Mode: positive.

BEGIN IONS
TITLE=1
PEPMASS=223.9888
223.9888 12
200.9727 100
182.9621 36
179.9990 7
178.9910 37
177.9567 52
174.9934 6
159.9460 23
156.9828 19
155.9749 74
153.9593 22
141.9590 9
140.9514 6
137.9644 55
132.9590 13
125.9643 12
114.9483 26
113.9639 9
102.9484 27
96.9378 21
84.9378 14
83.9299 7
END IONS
Likely inorganic or metal-containing ion. Estimated probability 0.80. Retention 5.6 min.

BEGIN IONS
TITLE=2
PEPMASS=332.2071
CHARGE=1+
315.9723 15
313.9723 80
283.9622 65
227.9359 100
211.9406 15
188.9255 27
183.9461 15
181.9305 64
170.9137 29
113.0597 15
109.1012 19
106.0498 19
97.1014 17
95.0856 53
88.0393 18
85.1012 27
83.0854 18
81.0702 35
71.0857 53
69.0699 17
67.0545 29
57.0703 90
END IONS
By mass alone: 113.0597 C6H9O2+, 109.1012 C8H13+, 106.0498 C3H8NO3+, 97.1014 C7H13+, 95.0856 C7H11+, 88.0393 C3H6NO2+, 85.1012 C6H13+, 83.0854 C6H11+, 81.0702 C6H9+, 71.0857 C5H11+, 69.0699 C5H9+, 67.0545 C5H7+, 57.0703 C4H9+. Retention 5.6 min.

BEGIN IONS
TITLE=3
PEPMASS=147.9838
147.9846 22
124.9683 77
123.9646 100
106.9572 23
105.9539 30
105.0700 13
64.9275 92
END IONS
Likely inorganic or metal-containing ion. Estimated probability 0.80. Retention 5.6 min.

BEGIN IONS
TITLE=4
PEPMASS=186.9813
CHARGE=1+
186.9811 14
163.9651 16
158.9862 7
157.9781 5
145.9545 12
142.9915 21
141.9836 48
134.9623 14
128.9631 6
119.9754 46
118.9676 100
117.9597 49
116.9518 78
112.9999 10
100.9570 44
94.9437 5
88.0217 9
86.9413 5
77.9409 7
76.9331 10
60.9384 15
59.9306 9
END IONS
Likely inorganic or metal-containing ion. Estimated probability 0.80. Retention 5.6 min.

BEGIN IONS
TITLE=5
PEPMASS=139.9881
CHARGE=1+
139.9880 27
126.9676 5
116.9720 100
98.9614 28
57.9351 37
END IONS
Likely inorganic or metal-containing ion. Estimated probability 0.80. Retention 5.7 min.

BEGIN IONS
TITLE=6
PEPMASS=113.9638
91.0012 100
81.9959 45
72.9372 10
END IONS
Likely iron adduct ion: FeC2H4NO+. This scan alone may not settle the call. Estimated probability 0.94. Retention 5.8 min.

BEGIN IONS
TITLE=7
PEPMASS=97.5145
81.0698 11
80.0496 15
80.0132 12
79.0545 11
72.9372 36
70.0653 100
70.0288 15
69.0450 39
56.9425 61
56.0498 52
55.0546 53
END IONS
Unknown. Retention 5.8 min.

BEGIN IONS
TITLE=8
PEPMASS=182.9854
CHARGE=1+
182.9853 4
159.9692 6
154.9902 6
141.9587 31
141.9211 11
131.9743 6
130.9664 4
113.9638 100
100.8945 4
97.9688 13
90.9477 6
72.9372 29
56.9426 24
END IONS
Likely inorganic or metal-containing ion. Estimated probability 0.80. Retention 5.8 min.

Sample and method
Instrument: Q Exactive
Run details: method: reverse phase C8, positive ESI, Q Exactive Plus, ddMS2; run type: pooled QC
Study: Mice GIMap Large-Intestine Positive
